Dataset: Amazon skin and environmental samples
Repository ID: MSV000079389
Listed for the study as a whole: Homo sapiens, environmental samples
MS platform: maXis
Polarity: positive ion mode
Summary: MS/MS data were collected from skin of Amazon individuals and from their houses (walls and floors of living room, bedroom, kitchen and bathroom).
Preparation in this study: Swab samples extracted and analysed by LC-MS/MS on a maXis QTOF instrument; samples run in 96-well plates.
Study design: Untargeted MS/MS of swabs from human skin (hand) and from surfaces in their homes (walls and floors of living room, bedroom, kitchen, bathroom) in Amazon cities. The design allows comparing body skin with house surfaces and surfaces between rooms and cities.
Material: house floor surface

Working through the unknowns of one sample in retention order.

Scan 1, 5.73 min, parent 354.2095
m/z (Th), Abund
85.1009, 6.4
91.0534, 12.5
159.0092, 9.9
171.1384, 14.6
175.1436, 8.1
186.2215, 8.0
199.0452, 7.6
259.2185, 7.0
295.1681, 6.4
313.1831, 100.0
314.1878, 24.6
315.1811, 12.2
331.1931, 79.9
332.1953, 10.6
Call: Tentative composition C22H28NO3+. A better scan would help confirm this. Much of the strong signal is not assigned to this ion.

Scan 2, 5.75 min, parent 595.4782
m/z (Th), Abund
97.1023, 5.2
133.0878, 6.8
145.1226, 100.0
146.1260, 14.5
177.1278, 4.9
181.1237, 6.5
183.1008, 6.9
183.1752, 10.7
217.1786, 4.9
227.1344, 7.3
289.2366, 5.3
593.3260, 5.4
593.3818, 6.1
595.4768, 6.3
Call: Tentative composition C32H67O9+. Estimated probability 0.56.
Peak formulas, by exact mass: 97.1023 = C7H13+; 145.1226 = C8H17O2+; 177.1278 = C12H17O+; 183.1008 = C10H15O3+; 183.1752 = C12H23O+; 217.1786 = C12H25O3+; 289.2366 = C16H33O4+; 595.4768 = C32H67O9+ (precursor)
Candidates for C32H66O9 [M+H]+, with the chance of each: 0.10 OCCCCOCCCCOCCCCOCCCCOCCCCOCCCCOCCCCOCCCCO; 0.90 none of these

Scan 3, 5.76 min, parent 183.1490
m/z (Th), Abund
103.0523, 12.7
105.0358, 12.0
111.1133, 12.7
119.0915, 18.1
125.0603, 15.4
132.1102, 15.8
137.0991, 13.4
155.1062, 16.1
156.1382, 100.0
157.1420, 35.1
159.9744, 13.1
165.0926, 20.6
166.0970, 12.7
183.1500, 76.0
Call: Tentative composition C10H19N2O+. A better scan would help confirm this.

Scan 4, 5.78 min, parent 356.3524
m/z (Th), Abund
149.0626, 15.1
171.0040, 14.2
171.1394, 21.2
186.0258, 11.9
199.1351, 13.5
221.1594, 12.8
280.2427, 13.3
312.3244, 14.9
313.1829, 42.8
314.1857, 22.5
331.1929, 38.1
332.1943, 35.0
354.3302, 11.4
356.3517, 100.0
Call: Tentative composition C22H46NO2+. Much of the strong signal is not assigned to this ion.

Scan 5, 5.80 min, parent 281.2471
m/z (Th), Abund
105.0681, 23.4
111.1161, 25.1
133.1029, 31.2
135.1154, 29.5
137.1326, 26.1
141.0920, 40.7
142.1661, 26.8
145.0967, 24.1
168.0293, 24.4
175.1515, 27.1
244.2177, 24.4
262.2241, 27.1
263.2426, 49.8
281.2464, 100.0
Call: Tentative composition C18H33O2+. Much of the strong signal is not assigned to this ion.

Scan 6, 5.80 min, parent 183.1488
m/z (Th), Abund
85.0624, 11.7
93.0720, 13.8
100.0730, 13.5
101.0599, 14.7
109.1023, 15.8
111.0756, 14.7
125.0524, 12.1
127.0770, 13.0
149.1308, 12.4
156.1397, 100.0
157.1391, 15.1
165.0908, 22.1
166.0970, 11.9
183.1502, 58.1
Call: Tentative composition C10H19N2O+. A better scan would help confirm this.

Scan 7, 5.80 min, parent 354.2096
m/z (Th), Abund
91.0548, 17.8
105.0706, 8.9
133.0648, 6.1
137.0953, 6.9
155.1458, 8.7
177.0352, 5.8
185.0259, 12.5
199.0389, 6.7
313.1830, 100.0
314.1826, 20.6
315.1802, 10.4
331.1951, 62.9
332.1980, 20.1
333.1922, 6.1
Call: Fragments with one fitting formula: 105.0706 C8H9+, 91.0548 C7H7+.

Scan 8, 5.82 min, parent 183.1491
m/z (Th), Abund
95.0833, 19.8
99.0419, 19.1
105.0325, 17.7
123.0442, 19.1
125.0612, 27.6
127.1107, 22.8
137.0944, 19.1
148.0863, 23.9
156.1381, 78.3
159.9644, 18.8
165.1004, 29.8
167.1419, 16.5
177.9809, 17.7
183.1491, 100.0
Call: Tentative composition C10H19N2O+. A better scan would help confirm this.

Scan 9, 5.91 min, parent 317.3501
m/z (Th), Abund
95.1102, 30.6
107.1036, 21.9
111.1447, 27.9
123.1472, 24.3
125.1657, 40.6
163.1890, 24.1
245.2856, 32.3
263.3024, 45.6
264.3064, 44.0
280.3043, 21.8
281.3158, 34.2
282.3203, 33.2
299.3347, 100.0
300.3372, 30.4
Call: Unknown.

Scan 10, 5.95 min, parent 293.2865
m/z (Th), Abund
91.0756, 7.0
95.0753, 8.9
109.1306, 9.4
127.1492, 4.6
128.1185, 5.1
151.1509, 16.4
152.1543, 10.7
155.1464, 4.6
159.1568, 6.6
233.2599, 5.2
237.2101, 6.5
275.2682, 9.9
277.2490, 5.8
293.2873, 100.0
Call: Fragments with one fitting formula: 127.1492 C9H19+, 91.0756 C4H11O2+.

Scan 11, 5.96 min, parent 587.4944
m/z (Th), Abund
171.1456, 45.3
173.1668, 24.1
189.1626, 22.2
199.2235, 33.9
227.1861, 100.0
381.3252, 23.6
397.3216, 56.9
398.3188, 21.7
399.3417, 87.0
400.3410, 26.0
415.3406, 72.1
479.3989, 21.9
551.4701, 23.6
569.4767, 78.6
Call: Mass differences fit 2 H2O to 551.4701.

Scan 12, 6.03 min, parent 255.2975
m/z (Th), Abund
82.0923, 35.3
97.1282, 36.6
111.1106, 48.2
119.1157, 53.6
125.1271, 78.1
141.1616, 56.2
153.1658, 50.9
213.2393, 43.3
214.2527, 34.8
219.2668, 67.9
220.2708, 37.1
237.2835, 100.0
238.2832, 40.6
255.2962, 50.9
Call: No annotation.

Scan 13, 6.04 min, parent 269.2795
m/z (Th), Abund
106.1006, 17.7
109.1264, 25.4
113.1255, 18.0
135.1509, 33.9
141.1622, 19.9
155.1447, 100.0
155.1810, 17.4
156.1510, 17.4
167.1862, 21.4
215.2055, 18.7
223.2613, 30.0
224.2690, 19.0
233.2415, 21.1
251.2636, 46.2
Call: Unknown.

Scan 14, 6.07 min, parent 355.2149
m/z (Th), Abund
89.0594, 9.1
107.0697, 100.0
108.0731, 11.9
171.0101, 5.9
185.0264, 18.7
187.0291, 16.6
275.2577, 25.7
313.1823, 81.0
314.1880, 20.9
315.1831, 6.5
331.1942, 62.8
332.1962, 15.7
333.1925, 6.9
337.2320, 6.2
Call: Tentatively 2-(2-dodecoxyethoxy)ethyl hydrogen sulfate, CCCCCCCCCCCCOCCOCCOS(=O)(=O)O or a related isomer (C16H34O6S, [M+H]+). Much of the strong signal is not assigned to this ion.

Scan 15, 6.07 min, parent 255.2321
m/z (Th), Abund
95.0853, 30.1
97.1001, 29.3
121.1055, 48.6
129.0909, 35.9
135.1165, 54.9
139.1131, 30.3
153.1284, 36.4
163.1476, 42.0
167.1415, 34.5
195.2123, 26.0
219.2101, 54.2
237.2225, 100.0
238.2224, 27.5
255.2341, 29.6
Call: Ion formula C16H31O2+; adduct and structure open.
